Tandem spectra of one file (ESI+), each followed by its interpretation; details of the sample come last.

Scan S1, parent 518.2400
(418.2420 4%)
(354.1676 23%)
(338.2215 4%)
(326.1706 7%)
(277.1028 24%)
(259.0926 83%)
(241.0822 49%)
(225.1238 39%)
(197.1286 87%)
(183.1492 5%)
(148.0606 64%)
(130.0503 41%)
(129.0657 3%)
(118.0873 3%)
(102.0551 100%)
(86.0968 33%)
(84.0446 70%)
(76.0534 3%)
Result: Low-mass fragments fit 130.0503 C5H8NO3+, 102.0551 C4H8NO2+, 86.0968 C5H12N+, 84.0446 C4H6NO+. Commonly read as 86.0968 (leucine or isoleucine immonium), 84.0446 (glutamate or glutamine fragment), though other structures fit. Formula: undetermined. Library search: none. tR 116 s.

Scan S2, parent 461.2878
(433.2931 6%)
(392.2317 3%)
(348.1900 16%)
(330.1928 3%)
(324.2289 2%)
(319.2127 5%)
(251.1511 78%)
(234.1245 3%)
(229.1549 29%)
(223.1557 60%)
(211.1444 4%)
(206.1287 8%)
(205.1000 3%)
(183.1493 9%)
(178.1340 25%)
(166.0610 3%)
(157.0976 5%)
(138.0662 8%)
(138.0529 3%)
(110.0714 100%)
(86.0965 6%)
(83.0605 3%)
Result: Low-mass fragments fit 138.0662 C6H8N3O+, 86.0965 C5H12N+. Formula: undetermined. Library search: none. tR 142 s.

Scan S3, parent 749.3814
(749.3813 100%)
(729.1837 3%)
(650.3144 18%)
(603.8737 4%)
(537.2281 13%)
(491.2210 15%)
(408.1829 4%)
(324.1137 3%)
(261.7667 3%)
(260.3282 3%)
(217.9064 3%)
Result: Likely formula C32H54N8O11 ([M+Na]+, ion C32H54N8NaO11+). Likely class: Carboxylic acids and derivatives. This ion alone may not settle the call. tR 141 s.

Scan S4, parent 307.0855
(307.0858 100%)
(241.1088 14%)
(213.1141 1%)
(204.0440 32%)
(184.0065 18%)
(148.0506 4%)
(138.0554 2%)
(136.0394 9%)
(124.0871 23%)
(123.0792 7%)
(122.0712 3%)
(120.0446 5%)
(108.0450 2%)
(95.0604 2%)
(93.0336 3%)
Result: Likely Cc1cc(C)nc(NS(=O)(=O)c2ccc(NC=O)cc2)n1 (C13H14N4O3S, [M+H]+). Likely class: Benzene and substituted derivatives. tR 121 s.
Structure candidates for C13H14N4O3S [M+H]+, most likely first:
  Cc1cc(C)nc(NS(=O)(=O)c2ccc(NC=O)cc2)n1 0.73
  something else 0.27
Annotated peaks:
  93.0336 C6H5O+
  95.0604 C5H7N2+
  108.0450 C6H6NO+ (C7H9N3O2S lost)
  120.0446 C7H6NO+ (*c1ccc(NC=O)cc1)
  122.0712 C6H8N3+ (*Nc1nc(C)cc(C)n1)
  123.0792 C6H9N3+•
  124.0871 C6H10N3+ (*Nc1nc(C)cc(C)n1)
  136.0394 C7H6NO2+ (C6H9N3OS lost)
  138.0554 C7H8NO2+ (C6H7N3OS lost)
  148.0506 C7H6N3O+ (C6H9NO2S lost)
  184.0065 C7H6NO3S+ (*S(=O)(=O)c1ccc(NC=O)cc1)
  204.0440 C6H10N3O3S+ (C7H5N lost)
  213.1141 C12H13N4+ (CH2O3S lost)
  241.1088 C13H13N4O+ (H2O2S lost)
  307.0858 C13H15N4O3S+ (precursor)

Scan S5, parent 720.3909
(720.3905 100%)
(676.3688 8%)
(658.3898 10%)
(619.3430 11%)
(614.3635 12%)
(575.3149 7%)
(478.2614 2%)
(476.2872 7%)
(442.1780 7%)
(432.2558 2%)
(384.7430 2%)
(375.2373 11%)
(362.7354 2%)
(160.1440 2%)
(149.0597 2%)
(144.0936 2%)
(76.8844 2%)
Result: Likely formula C32H55N7O10 ([M+Na]+, ion C32H55N7NaO10+). Likely class: Polypeptides. A better scan would help confirm this. tR 122 s.
Annotated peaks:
  144.0936 C11H12+•
  149.0597 C9H9O2+
  160.1440 C7H18N3O+
  575.3149 C26H44N6NaO7+ (C6H11NO3 lost)
  658.3898 C31H53N7NaO7+ (CH2O3 lost)
  720.3905 C32H55N7NaO10+ (precursor)

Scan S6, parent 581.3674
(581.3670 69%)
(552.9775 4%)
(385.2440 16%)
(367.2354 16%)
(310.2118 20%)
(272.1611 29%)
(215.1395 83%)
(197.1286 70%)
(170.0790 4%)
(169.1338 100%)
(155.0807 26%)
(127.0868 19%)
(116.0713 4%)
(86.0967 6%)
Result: [M+H]+ of C28H48N6O7; a weak lead is CC(C)CC(NC(=O)C(NC(=O)C1CCCN1)C(C)C)C(=O)NCC(=O)N1CCCC1C(=O)NC(C(=O)O)C(C)C or something close to it. Likely class: Polypeptides. tR 149 s.
Structure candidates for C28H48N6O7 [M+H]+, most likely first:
  CC(C)CC(NC(=O)C(NC(=O)C1CCCN1)C(C)C)C(=O)NCC(=O)N1CCCC1C(=O)NC(C(=O)O)C(C)C 0.42
  something else 0.58
Annotated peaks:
  86.0967 C5H12N+
  116.0713 C5H10NO2+
  127.0868 C6H11N2O+
  155.0807 C7H11N2O2+
  169.1338 C9H17N2O+
  197.1286 C10H17N2O2+
  215.1395 C10H19N2O3+
  272.1611 C12H22N3O4+
  310.2118 C16H28N3O3+
  367.2354 C18H31N4O4+
  385.2440 C18H33N4O5+ (C10H16N2O2 lost)
  581.3670 C28H49N6O7+ (precursor)

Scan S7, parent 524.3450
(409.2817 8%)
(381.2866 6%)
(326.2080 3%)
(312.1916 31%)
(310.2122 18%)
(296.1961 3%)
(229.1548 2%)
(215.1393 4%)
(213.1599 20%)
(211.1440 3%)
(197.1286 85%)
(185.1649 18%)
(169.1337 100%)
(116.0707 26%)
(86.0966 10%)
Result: [M+H]+ of C26H45N5O6; a weak lead is CC(C)CC(NC(=O)C(N)C(C)C)C(=O)N1CCCC1C(=O)NC(C(=O)N1CCCC1C(=O)O)C(C)C or something close to it. Likely class: Polypeptides. tR 150 s.
Structure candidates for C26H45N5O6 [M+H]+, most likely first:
  CC(C)CC(NC(=O)C(N)C(C)C)C(=O)N1CCCC1C(=O)NC(C(=O)N1CCCC1C(=O)O)C(C)C 0.59
  CCC(C)C(NC(=O)C(N)C(C)C)C(=O)N1CCCC1C(=O)NC(C(=O)N1CCCC1C(=O)O)C(C)C (in silico) 0.03
  something else 0.38
Annotated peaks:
  86.0966 C5H12N+
  116.0707 C5H10NO2+
  169.1337 C9H17N2O+
  185.1649 C10H21N2O+
  197.1286 C10H17N2O2+
  213.1599 C11H21N2O2+
  215.1393 C10H19N2O3+
  310.2122 C16H28N3O3+
  312.1916 C15H26N3O4+
  381.2866 C20H37N4O3+ (C6H9NO3 lost)
  409.2817 C21H37N4O4+ (C5H9NO2 lost)

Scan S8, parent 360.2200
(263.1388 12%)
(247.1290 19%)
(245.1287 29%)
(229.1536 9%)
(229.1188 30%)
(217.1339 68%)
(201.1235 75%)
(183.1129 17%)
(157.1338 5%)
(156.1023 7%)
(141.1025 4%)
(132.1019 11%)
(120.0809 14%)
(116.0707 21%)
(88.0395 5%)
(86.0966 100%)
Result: Low-mass fragments fit 156.1023 C8H14NO2+, 120.0809 C8H10N+, 116.0707 C5H10NO2+, 86.0966 C5H12N+. Commonly read as 86.0966 (leucine or isoleucine immonium), though other structures fit. Formula: undetermined. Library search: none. tR 136 s.

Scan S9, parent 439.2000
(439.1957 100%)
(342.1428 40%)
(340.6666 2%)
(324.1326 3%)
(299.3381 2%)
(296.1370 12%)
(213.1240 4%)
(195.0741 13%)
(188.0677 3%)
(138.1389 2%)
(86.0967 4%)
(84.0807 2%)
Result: Low-mass fragments fit 86.0967 C5H12N+, 84.0807 C5H10N+. Formula: undetermined. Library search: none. tR 138 s.

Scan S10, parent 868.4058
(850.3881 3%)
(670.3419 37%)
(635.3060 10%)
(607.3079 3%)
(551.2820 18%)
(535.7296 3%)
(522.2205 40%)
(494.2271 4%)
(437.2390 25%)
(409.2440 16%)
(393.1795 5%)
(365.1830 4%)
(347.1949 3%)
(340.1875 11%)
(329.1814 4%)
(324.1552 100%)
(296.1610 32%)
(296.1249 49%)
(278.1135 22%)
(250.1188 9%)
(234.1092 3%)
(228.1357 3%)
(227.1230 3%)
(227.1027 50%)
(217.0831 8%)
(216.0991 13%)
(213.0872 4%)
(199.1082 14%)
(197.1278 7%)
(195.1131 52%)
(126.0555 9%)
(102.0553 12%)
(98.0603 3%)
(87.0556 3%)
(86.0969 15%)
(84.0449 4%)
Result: Likely formula C37H57N9O15 ([M+H]+, ion C37H58N9O15+). tR 128 s.
Annotated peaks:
  86.0969 C5H12N+
  102.0553 C4H8NO2+
  126.0555 C6H8NO2+
  195.1131 C10H15N2O2+
  197.1278 C10H17N2O2+
  199.1082 C9H15N2O3+
  227.1027 C10H15N2O4+
  250.1188 C12H16N3O3+

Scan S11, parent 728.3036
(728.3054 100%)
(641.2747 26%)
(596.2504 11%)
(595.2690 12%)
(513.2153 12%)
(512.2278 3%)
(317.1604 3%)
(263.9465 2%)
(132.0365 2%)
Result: Likely formula C32H47N7O9S ([M+Na]+, ion C32H47N7NaO9S+). Likely class: Polypeptides. This ion alone may not settle the call. tR 136 s.

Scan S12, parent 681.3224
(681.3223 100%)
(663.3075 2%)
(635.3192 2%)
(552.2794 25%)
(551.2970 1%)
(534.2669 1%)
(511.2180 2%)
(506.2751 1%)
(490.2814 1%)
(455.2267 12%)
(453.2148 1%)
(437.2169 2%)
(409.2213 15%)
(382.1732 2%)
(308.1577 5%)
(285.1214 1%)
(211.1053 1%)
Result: [M+Na]+ of C32H46N6O9; a weak lead is CC(NC(=O)C(N)C(C)C)C(=O)N1CCCC1C(=O)NC(Cc1ccccc1)C(=O)N1CCCC1C(=O)NC(CCC(=O)O)C(=O)O or something close to it. tR 142 s.
Structure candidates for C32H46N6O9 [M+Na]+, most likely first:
  CC(NC(=O)C(N)C(C)C)C(=O)N1CCCC1C(=O)NC(Cc1ccccc1)C(=O)N1CCCC1C(=O)NC(CCC(=O)O)C(=O)O 0.35
  something else 0.65
Annotated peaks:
  285.1214 C14H18N2NaO3+
  552.2794 C27H39N5NaO6+ (C5H7NO3 lost)
  635.3192 C31H44N6NaO7+ (CH2O2 lost)
  681.3223 C32H46N6NaO9+ (precursor)

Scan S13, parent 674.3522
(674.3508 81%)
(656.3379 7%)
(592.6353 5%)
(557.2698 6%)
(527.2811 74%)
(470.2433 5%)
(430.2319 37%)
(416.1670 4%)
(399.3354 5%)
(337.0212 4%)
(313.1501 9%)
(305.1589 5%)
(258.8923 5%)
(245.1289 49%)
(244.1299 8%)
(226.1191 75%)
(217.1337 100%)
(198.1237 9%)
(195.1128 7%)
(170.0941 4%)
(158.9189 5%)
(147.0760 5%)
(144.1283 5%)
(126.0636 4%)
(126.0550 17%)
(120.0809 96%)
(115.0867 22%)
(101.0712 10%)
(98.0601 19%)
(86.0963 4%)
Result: [M+H]+ of C32H47N7O9; probably CC(C)C(NC(=O)C(CO)NC(=O)C(CCC(N)=O)NC(=O)C1CCCN1C(=O)C1CCCN1C(=O)C(N)Cc1ccccc1)C(=O)O or a near isomer. Likely class: Polypeptides. tR 148 s.
Structure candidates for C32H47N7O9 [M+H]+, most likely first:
  CC(C)C(NC(=O)C(CO)NC(=O)C(CCC(N)=O)NC(=O)C1CCCN1C(=O)C1CCCN1C(=O)C(N)Cc1ccccc1)C(=O)O 0.74
  something else 0.26
Annotated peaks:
  86.0963 C5H12N+
  98.0601 C5H8NO+
  101.0712 C4H9N2O+
  115.0867 C5H11N2O+
  120.0809 C8H10N+
  126.0550 C6H8NO2+
  147.0760 C5H11N2O3+
  195.1128 C10H15N2O2+
  198.1237 C9H16N3O2+
  217.1337 C13H17N2O+
  226.1191 C10H16N3O3+
  245.1289 C14H17N2O2+
  305.1589 C14H25O7+
  470.2433 C29H32N3O3+
  527.2811 C23H39N6O8+ (C9H9NO lost)
  557.2698 C27H37N6O7+ (C5H11NO2 lost)
  656.3379 C32H46N7O8+ (H2O lost)
  674.3508 C32H48N7O9+ (precursor)

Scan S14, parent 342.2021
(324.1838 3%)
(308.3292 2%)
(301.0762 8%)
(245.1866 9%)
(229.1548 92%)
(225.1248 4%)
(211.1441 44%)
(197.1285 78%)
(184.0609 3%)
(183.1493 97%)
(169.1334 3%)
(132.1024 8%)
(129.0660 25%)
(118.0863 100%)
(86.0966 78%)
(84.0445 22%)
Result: Likely formula C16H27N3O5 ([M+H]+, ion C16H28N3O5+). tR 139 s.
Annotated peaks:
  84.0445 C4H6NO+
  86.0966 C5H12N+
  118.0863 C5H12NO2+
  129.0660 C5H9N2O2+
  132.1024 C6H14NO2+
  183.1493 C10H19N2O+ (C6H9NO4 lost)
  197.1285 C10H17N2O2+ (C6H11NO3 lost)
  211.1441 C11H19N2O2+ (C5H9NO3 lost)
  229.1548 C11H21N2O3+ (C5H7NO2 lost)
  245.1866 C12H25N2O3+ (C4H3NO2 lost)

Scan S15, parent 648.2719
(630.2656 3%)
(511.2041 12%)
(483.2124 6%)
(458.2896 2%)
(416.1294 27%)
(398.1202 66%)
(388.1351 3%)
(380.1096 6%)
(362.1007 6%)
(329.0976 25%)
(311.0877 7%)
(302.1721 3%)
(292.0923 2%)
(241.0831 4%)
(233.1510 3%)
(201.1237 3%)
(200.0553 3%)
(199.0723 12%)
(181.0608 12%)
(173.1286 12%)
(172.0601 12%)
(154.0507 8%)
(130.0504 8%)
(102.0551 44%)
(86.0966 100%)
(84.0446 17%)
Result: Likely formula C26H41N5O14 ([M+H]+, ion C26H42N5O14+). tR 128 s.
Annotated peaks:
  84.0446 C4H6NO+
  86.0966 C5H12N+
  102.0551 C4H8NO2+
  130.0504 C5H8NO3+
  154.0507 C7H8NO3+
  172.0601 C7H10NO4+
  173.1286 C8H17N2O2+
  181.0608 C8H9N2O3+
  199.0723 C8H11N2O4+
  311.0877 C13H15N2O7+
  380.1096 C16H18N3O8+
  398.1202 C16H20N3O9+
  416.1294 C16H22N3O10+

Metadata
Instrument: Q Exactive
This injection: medium: M solid medium; run type: medium control
Study: Bacillus 6639
